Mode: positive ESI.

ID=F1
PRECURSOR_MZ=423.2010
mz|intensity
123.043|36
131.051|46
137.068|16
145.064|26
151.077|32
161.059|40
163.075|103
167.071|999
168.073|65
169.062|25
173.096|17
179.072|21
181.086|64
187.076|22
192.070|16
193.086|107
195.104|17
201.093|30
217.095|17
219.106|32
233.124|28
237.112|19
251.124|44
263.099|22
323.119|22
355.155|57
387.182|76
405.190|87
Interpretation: Tentatively 5,5'-Dimethoxysecoisolariciresinol, COc1cc(CC(CO)C(CO)Cc2cc(OC)c(O)c(OC)c2)cc(OC)c1O (C22H30O8, [M+H]+). Likely class: Dibenzylbutane lignans. Estimated probability 0.56. Elutes at 2.9 min.
Chance of each structure for C22H30O8 [M+H]+: 5,5'-Dimethoxysecoisolariciresinol, COc1cc(CC(CO)C(CO)Cc2cc(OC)c(O)c(OC)c2)cc(OC)c1O, p=56% | something else, p=44%
Peak assignments: 405.190: C22H29O7+ | 355.155: C21H23O5+ | 193.086: C11H13O3+ | 181.086: C10H13O3+ | 167.071: C9H11O3+ | 163.075: C10H11O2+ | 161.059: C10H9O2+

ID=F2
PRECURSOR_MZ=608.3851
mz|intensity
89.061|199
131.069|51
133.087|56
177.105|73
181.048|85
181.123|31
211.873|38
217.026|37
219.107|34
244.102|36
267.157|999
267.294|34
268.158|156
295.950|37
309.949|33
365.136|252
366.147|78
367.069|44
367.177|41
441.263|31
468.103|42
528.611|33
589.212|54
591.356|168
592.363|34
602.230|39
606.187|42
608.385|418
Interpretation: The ion is C26H58NO14+. A better scan would help confirm this. Elutes at 2.8 min.

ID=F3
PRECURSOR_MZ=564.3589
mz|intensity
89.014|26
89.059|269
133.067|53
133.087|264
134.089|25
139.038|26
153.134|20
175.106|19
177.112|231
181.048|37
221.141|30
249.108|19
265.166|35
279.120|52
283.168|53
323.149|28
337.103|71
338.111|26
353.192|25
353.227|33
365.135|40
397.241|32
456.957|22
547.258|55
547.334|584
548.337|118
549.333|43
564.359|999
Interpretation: Likely dodecaethylene glycol, OCCOCCOCCOCCOCCOCCOCCOCCOCCOCCOCCOCCO (C24H50O13, [M+NH4]+). Likely class: Organooxygen compounds. Estimated probability 0.81. Elutes at 2.7 min.
Chance of each structure for C24H50O13 [M+NH4]+: dodecaethylene glycol, OCCOCCOCCOCCOCCOCCOCCOCCOCCOCCOCCOCCO, p=81% | something else, p=19%
Peak assignments: 564.359: precursor | 547.334: C24H51O13+ | 177.112: C8H17O4+ (piece *CCOCCOCCOCCO) | 139.038: C7H7O3+ | 133.087: C6H13O3+ (piece *CCOCCOCCO) | 89.059: C4H9O2+ (piece *CCOCCO)

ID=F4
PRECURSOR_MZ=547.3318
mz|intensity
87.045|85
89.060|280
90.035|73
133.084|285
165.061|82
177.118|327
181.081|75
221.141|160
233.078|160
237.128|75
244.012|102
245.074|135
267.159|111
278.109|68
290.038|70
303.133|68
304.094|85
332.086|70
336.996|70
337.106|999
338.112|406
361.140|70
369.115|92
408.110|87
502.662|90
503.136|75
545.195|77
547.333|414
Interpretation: The ion is C24H51O13+. A better scan would help confirm this. Much of the strong signal is not assigned to this ion. Elutes at 2.7 min.

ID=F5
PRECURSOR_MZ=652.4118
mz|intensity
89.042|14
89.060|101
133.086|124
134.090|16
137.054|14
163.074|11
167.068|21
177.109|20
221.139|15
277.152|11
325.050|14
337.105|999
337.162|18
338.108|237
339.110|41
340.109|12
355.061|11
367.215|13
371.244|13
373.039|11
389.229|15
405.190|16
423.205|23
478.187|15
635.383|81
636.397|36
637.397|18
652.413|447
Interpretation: Tentative composition C28H62NO15+. A better scan would help confirm this. Elutes at 2.9 min.

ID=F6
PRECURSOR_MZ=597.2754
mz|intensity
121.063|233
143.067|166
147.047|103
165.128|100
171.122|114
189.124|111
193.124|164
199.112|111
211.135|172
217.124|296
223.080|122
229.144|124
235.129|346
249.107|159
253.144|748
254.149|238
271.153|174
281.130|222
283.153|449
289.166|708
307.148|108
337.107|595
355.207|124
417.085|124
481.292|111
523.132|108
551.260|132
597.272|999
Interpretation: Tentative composition C26H45O15+. A better scan would help confirm this. Elutes at 2.7 min.

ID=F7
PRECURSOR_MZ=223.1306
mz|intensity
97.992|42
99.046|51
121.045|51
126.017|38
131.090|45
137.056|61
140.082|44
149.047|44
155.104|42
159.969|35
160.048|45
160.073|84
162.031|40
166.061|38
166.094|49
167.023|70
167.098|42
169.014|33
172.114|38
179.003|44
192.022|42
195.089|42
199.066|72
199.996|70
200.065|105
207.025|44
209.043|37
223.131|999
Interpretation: Tentative composition C11H20NaO3+. A better scan would help confirm this. Elutes at 2.8 min.

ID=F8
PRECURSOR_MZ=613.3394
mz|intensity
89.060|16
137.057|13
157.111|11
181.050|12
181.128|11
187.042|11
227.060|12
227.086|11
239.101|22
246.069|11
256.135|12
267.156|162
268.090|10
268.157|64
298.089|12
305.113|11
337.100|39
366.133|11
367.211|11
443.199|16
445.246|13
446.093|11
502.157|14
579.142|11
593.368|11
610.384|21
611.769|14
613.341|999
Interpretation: Tentative composition C26H54NaO14+. This ion alone may not settle the call. Elutes at 2.8 min.

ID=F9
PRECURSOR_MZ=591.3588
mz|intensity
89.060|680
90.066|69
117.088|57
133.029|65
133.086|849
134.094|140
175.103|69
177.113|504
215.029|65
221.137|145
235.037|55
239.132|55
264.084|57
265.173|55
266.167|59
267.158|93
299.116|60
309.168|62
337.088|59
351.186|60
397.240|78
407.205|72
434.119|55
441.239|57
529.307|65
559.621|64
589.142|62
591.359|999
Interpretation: Likely HO-PEG13-OH, OCCOCCOCCOCCOCCOCCOCCOCCOCCOCCOCCOCCOCCO (C26H54O14, [M+H]+). Likely class: Organooxygen compounds. Estimated probability 0.85. Elutes at 2.8 min.
Chance of each structure for C26H54O14 [M+H]+: HO-PEG13-OH, OCCOCCOCCOCCOCCOCCOCCOCCOCCOCCOCCOCCOCCO, p=85% | something else, p=15%
Peak assignments: 591.359: precursor | 133.086: C6H13O3+ (piece *CCOCCOCCO) | 89.060: C4H9O2+ (piece *CCOCCO)

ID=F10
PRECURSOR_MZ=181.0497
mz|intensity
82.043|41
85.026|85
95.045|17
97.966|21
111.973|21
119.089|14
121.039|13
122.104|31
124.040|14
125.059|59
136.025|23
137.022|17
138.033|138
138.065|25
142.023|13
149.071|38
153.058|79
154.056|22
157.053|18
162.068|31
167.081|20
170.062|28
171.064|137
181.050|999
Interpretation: The ion is C9H9O4+. Elutes at 2.7 min.

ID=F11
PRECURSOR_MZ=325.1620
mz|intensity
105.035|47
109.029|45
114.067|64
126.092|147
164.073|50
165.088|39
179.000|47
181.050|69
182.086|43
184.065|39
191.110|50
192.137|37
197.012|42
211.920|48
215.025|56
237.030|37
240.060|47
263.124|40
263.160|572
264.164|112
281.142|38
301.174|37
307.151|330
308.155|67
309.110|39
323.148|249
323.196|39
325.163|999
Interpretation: Tentative composition C15H26NaO6+. Elutes at 2.7 min.

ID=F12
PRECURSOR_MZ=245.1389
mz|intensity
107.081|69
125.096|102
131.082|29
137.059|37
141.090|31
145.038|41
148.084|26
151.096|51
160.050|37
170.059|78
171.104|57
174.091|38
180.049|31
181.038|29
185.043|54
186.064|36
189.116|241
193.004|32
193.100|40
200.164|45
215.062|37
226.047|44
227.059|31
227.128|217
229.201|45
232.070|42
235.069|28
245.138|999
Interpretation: The ion is C12H21O5+. A better scan would help confirm this. Elutes at 2.9 min.

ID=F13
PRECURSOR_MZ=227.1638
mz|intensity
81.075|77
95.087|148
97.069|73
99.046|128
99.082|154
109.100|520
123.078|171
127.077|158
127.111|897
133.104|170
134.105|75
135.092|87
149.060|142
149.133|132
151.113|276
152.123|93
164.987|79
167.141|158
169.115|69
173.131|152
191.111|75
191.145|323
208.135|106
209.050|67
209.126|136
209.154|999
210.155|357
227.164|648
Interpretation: The ion is C13H23O3+. Elutes at 2.8 min.

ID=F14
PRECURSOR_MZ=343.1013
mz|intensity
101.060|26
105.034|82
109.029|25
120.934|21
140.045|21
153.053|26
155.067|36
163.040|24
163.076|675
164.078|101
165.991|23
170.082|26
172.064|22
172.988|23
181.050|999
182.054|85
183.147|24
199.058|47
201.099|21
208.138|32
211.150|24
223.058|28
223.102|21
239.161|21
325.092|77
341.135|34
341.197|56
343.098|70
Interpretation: Tentatively COc1cc(C(=O)OCC2OC(O)C(O)C(O)C2O)cc(OC)c1O or a related isomer (C15H20O10, [M+H-H2O]+). Estimated probability 0.51. Elutes at 2.7 min.
Chance of each structure: COc1cc(C(=O)OCC2OC(O)C(O)C(O)C2O)cc(OC)c1O as [M+H-H2O]+, p=51% | Benzoic acid + 1O, 2MeO, O-Hex, COc1cc(C(=O)OC2OC(CO)C(O)C(O)C2O)cc(OC)c1O as [M+H-H2O]+, p=9% | COc1cc2cc(OC)c1OC1OC(COC2=O)C(O)C(O)C1O as [M+H]+, p=3% | something else, p=37%
Peak assignments: 343.098: precursor | 325.092: C15H17O8+ | 181.050: C9H9O4+ | 163.076: C10H11O2+ | 105.034: C7H5O+

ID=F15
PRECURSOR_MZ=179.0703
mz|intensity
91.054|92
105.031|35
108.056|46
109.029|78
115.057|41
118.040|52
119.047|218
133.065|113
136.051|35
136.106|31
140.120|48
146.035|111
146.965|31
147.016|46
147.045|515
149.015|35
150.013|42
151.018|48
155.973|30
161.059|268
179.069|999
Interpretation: Tentatively Coniferyl aldehyde, COc1cc(C=CC=O)ccc1O or a related isomer (C10H10O3, [M+H]+). A better scan would help confirm this. Estimated probability 0.51. Elutes at 2.9 min.
Chance of each structure for C10H10O3 [M+H]+: Coniferyl aldehyde, COc1cc(C=CC=O)ccc1O, p=20% | 3-(3-hydroxy-4-methoxyphenyl)prop-2-enal, COc1ccc(C=CC=O)cc1O, p=7% | Methyl 4-hydroxycinnamate, COC(=O)C=Cc1ccc(O)cc1, p=4% | something else, p=69%
Peak assignments: 179.069: precursor | 161.059: C10H9O2+ | 147.045: C9H7O2+ | 133.065: C9H9O+ | 109.029: C6H5O2+ | 91.054: C7H7+

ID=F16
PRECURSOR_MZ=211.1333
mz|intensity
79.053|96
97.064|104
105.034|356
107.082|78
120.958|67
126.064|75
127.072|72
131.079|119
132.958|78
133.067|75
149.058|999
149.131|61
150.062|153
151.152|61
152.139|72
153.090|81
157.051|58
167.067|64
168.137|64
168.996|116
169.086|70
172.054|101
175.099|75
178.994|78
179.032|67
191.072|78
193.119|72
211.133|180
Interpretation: The ion is C12H19O3+. A better scan would help confirm this. Elutes at 2.7 min.

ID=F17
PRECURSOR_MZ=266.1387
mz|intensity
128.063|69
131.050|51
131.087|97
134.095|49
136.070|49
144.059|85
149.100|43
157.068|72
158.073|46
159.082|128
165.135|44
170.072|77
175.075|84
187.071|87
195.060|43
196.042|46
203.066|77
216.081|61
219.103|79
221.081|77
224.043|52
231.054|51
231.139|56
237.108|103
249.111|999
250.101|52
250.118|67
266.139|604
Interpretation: Tentative composition C14H20NO4+. Elutes at 2.7 min.

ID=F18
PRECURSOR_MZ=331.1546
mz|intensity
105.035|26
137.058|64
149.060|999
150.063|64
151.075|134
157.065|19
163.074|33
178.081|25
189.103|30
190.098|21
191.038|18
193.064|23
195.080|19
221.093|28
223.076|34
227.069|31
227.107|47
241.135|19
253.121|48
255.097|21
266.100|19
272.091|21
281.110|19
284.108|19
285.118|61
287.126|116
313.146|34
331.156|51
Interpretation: C19H23O5+; most likely C19H22O5 as [M+H]+. No structure assigned. A better scan would help confirm this. Estimated probability 0.74. Elutes at 2.7 min.
Peak assignments: 331.156: precursor | 227.107: C15H15O2+ | 151.075: C9H11O2+ | 149.060: C9H9O2+

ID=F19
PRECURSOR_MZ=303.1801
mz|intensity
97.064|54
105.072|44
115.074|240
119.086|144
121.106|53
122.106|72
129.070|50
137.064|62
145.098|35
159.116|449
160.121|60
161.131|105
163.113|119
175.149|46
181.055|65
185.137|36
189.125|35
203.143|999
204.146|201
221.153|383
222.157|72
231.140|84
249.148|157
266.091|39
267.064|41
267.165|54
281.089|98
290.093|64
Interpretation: Tentative composition C15H27O6+. A better scan would help confirm this. Estimated probability 0.89. Elutes at 2.7 min.
Peak assignments: 249.148: C15H21O3+ | 221.153: C14H21O2+ | 203.143: C14H19O+ | 159.116: C12H15+ | 129.070: C10H9+ | 119.086: C9H11+ | 97.064: C6H9O+

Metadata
Organism or sample type: Homo sapiens
Acquired on: maXis
Run details: material: feces
Project: Danone fermentation study
